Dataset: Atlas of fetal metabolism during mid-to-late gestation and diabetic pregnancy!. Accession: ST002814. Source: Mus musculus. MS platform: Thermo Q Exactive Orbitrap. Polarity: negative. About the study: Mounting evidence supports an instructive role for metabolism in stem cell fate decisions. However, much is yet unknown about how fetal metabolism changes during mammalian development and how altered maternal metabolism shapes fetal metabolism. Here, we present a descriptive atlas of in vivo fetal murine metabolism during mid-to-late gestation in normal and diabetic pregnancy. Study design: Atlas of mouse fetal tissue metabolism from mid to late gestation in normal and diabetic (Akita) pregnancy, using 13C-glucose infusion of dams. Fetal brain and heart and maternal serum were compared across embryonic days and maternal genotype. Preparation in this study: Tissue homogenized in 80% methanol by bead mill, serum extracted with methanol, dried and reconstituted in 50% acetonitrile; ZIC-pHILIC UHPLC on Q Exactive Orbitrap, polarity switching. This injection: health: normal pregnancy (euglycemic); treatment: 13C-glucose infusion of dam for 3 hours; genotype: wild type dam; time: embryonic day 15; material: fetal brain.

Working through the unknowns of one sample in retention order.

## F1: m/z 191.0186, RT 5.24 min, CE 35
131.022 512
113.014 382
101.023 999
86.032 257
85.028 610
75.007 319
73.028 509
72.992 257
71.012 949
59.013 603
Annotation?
Ion formula probably C6H7O7-. This scan alone may not settle the call.

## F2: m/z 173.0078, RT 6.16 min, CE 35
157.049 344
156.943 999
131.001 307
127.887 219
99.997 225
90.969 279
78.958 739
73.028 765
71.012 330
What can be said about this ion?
Composition C6H5O6-; not identified further. This scan alone may not settle the call. Much of the strong signal is not assigned to this ion. The spectrum may be mixed.

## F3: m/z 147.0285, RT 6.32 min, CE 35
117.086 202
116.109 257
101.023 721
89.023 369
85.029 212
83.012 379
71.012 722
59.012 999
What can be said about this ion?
Ion formula probably C5H7O5-.

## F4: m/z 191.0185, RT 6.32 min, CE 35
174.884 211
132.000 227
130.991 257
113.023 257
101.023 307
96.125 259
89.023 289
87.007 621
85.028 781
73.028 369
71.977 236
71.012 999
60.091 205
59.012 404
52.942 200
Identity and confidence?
Ion formula probably C6H7O7-. This scan alone may not settle the call. Much of the strong signal is not assigned to this ion.

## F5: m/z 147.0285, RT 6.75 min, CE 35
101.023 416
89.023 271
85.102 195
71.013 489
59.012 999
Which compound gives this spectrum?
Ion formula probably C5H7O5-.

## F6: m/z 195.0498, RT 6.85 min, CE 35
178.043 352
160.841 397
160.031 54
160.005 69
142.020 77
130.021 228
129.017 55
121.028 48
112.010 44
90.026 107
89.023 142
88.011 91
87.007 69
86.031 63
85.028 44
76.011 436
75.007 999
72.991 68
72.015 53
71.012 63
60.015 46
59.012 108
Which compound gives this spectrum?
Composition C6H11O7-; not identified further. Much of the strong signal is not assigned to this ion.

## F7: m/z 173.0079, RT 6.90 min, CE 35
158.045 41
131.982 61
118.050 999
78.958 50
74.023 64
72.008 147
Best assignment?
Composition C6H5O6-; not identified further. This scan alone may not settle the call. Much of the strong signal is not assigned to this ion.

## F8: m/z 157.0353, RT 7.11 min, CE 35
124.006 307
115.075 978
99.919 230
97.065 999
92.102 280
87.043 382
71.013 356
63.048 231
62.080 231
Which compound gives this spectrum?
Composition C4H5N4O3-; not identified further. This scan alone may not settle the call. Much of the strong signal is not assigned to this ion.

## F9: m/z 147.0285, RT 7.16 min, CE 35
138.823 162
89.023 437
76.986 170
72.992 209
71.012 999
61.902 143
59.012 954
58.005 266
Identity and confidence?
Ion formula probably C5H7O5-.

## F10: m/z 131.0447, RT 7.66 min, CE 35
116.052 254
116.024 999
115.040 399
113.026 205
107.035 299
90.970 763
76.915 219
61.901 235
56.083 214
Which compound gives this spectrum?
No annotation.

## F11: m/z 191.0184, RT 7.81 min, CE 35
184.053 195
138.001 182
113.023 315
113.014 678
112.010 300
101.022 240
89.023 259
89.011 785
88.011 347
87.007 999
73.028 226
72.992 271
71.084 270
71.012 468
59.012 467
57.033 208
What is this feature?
Ion formula probably C6H7O7-. Much of the strong signal is not assigned to this ion.

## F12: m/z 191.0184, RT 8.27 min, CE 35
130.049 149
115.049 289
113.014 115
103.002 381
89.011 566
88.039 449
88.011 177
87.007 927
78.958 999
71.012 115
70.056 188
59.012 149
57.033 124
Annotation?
Composition C6H7O7-; not identified further. This scan alone may not settle the call. Much of the strong signal is not assigned to this ion.

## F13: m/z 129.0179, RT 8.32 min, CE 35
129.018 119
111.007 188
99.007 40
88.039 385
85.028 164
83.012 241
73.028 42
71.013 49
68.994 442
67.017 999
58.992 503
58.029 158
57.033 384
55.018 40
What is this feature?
Precursor loses H2O to 111.007, CO2 to 85.028, CH2O2 to 83.012.

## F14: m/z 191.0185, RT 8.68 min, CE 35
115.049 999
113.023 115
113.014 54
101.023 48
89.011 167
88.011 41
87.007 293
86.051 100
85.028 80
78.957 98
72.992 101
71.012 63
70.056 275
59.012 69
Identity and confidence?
Composition C6H7O7-; not identified further. This scan alone may not settle the call. Much of the strong signal is not assigned to this ion.

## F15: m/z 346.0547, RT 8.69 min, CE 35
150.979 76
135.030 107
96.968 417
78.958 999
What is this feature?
Ion formula probably C9H17NO11P-. Another ion of the same compound would help confirm this.

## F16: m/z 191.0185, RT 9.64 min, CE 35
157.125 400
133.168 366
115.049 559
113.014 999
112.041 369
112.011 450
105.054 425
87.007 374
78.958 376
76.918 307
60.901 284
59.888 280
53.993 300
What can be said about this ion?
Composition C6H7O7-; not identified further. This scan alone may not settle the call. Much of the strong signal is not assigned to this ion.
